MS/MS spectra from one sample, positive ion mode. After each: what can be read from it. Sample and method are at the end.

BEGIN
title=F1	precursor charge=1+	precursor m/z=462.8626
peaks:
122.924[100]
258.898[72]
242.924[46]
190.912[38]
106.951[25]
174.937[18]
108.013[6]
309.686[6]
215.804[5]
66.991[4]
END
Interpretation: Reads as inorganic or metal-containing ion. Confidence 0.80.

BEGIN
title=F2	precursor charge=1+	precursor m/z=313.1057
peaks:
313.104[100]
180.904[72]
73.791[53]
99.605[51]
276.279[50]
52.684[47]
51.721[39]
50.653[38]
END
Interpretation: Tentative composition C13H22KO6+. This ion alone may not settle the call. Much of the strong signal is not assigned to this ion.

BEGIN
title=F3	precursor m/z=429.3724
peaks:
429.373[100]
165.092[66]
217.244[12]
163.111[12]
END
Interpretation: Tentative composition C29H49O2+.

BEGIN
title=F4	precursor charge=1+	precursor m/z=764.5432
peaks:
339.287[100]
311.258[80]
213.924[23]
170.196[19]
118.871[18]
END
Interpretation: C40H79NO10P+; most likely C40H75O10P as [M+NH4]+. No structure assigned. Likely class: Glycerophospholipids. Confidence 0.87.
Peak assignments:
m/z 311.258 C19H35O3+
m/z 339.287 C21H39O3+

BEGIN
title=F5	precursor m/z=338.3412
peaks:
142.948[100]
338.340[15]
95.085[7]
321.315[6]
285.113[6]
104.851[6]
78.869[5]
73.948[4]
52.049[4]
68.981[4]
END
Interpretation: Tentative composition C22H44NO+. Much of the strong signal is not assigned to this ion.

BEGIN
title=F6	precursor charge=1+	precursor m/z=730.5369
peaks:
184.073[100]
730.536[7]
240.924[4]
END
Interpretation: Tentative composition C40H77NO8P+. Likely class: Glycerophospholipids. Confidence 0.85.
Peak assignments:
m/z 184.073 C5H15NO4P+
m/z 730.536 C40H77NO8P+ precursor

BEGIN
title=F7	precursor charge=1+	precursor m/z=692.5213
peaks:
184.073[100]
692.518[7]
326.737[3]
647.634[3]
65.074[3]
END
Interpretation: Probably PC 29:0, C37H74NO8P, as [M+H]+. Confidence 0.89.
Peak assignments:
m/z 184.073 C5H15NO4P+
m/z 692.518 C37H75NO8P+ precursor

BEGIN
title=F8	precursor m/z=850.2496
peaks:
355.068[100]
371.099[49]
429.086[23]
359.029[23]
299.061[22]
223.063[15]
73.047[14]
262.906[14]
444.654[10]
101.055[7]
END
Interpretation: Reads as siloxane background ion. Confidence 0.95.

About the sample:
Species: Homo sapiens
Instrument: Thermo Q Exactive Orbitrap
Preparation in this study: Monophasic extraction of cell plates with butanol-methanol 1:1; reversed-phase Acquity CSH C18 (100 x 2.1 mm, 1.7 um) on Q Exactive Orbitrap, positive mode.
Run details: material: prostate cancer cells; genotype: THEM6 overexpression; strain: CWR22res; extract: butanol-methanol 1:1; chromatography: Reversed phase; Acquity CSH C18 (100 x 2.1mm, 1.7um)
Project: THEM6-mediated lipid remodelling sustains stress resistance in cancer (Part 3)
